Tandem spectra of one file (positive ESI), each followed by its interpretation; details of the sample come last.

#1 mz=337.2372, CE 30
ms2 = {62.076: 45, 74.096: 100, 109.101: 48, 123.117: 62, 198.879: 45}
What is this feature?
Best ion formula, uncertain: C20H33O4+. Much of the strong signal is not assigned to this ion. The spectrum may be mixed. Eluted at 1.0 min.

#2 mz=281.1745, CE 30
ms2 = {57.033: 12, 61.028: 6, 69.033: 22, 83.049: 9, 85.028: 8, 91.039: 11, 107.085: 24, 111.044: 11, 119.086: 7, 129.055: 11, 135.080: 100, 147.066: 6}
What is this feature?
Best ion formula, uncertain: C16H25O4+. The spectrum may be mixed. Eluted at 1.1 min.
Fragment ions: m/z 57.033 C3H5O+; m/z 61.028 C2H5O2+; m/z 69.033 C4H5O+; m/z 83.049 C5H7O+; m/z 85.028 C4H5O2+; m/z 91.039 C3H7O3+; m/z 107.085 C8H11+; m/z 111.044 C6H7O2+; m/z 119.086 C9H11+; m/z 129.055 C6H9O3+; m/z 135.080 C9H11O+; m/z 147.066 C6H11O4+

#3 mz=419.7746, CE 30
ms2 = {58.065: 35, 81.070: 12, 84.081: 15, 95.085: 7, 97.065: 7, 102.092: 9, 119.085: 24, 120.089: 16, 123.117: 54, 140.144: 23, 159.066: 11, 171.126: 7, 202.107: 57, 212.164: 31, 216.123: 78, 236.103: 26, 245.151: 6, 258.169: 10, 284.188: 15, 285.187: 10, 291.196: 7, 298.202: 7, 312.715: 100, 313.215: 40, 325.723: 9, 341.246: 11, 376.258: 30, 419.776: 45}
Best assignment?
Likely multiply charged ion. Another ion of the same compound would help confirm this. The spectrum may be mixed. Eluted at 1.1 min.

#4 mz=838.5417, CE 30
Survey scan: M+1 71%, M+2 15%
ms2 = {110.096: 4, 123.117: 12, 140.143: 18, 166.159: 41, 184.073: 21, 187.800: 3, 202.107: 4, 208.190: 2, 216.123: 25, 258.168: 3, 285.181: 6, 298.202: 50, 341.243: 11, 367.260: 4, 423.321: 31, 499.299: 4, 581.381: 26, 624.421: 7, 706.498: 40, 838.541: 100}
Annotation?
Precursor loses C5H8O4 to 706.498. By mass alone: 166.159 C11H20N+, 140.143 C9H18N+, 110.096 C7H12N+. Eluted at 1.1 min.

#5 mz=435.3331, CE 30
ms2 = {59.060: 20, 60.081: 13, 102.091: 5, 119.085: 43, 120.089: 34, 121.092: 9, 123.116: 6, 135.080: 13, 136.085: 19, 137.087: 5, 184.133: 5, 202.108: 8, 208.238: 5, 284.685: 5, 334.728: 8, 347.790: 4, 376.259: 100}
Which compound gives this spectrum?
Precursor loses C3H9N to 376.259. By mass alone: 135.080 C9H11O+, 123.116 C9H15+, 119.085 C9H11+, 102.091 C5H12NO+, 60.081 C3H10N+, 59.060 C2H7N2+. Formula candidates: C24H43N4O3+ (65% of fragment height). The spectrum may be mixed. Eluted at 1.1 min.

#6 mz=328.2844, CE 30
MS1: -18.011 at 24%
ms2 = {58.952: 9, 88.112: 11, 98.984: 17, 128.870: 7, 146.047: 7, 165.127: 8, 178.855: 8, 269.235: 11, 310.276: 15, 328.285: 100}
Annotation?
Best ion formula, uncertain: C19H38NO3+. This scan alone may not settle the call. Eluted at 1.1 min.

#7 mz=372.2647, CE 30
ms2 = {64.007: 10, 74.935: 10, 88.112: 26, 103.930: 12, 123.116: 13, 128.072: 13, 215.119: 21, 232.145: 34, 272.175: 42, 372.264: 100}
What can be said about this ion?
By mass alone: 123.116 C9H15+, 88.112 C5H14N+. Formula candidates: C22H34N3O2+ (54% of fragment height). The spectrum may be mixed. Eluted at 1.1 min.

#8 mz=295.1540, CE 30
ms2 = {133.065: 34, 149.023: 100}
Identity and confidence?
Ion C16H23O5+, likely [M+H]+ of C16H22O5; structure open. Class: Benzene and substituted derivatives. The spectrum may be mixed. Eluted at 1.1 min.
Fragment ions: m/z 133.065 C9H9O+; m/z 149.023 C8H5O3+
Ranked candidates for C16H22O5 [M+H]+: Mono(2-ethyl-5-hydroxyhexyl)phthalate, CCC(CCC(C)O)COC(=O)c1ccccc1C(=O)O: 0.16; butyl 2-butylperoxycarbonylbenzoate, CCCCOOC(=O)c1ccccc1C(=O)OCCCC: 0.03; not listed: 0.81

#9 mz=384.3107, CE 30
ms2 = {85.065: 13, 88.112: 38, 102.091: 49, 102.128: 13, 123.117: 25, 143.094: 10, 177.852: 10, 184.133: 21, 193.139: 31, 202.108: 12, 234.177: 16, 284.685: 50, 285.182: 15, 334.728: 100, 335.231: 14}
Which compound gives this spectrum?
Best ion formula, uncertain: C22H42NO4+. This scan alone may not settle the call. The spectrum may be mixed. Eluted at 1.1 min.

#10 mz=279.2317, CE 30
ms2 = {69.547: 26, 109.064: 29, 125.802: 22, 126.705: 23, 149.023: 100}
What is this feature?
Best ion formula, uncertain: C18H31O2+. Possibly formed in the source. Much of the strong signal is not assigned to this ion. The spectrum may be mixed. Eluted at 1.1 min.

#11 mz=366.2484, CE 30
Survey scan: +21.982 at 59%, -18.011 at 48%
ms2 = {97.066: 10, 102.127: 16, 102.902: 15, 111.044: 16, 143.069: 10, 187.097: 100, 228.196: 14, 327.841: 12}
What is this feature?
Ion C17H36NO7+, likely [M+NH4]+ of C17H32O7; structure open. Eluted at 1.1 min.
Fragment ions: m/z 111.044 C6H7O2+; m/z 143.069 C7H11O3+; m/z 187.097 C9H15O4+; m/z 228.196 C13H26NO2+
Ranked candidates for C17H32O7 [M+NH4]+: CCCCOCCOCCOCCOC(=O)CCCCCC(=O)O (in silico): 0.10; not listed: 0.90

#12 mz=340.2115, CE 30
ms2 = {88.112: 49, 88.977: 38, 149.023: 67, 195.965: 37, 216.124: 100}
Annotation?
Best ion formula, uncertain: C18H30NO5+. The spectrum may be mixed. Eluted at 1.1 min.

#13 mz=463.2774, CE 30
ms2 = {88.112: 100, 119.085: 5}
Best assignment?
By mass alone: 88.112 C5H14N+. Formula candidates: C29H39N2OS+ (84% of fragment height). The spectrum may be mixed. Eluted at 1.1 min.

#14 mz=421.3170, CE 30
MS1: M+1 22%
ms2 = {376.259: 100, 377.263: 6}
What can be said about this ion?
Best ion formula, uncertain: C23H41N4O3+. Eluted at 1.1 min.
Fragment ions: m/z 376.259 C21H34N3O3+

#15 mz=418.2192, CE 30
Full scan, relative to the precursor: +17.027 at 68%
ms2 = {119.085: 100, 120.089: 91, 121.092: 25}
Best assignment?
By mass alone: 119.085 C9H11+. Formula candidates: C19H36N3O3S2+ (71% of fragment height). Eluted at 1.1 min.

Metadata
Source: Caenorhabditis elegans
Instrument: Thermo Orbitrap ID-X Tribrid
Medium: NGM plates with OP50, 51 mM NaCl
Genotype: osm-8(dr170) mutant
Time: day 1 adult
Material: whole worms (day 1 adults)
Method: positive mode lipidomics, C18
Sample: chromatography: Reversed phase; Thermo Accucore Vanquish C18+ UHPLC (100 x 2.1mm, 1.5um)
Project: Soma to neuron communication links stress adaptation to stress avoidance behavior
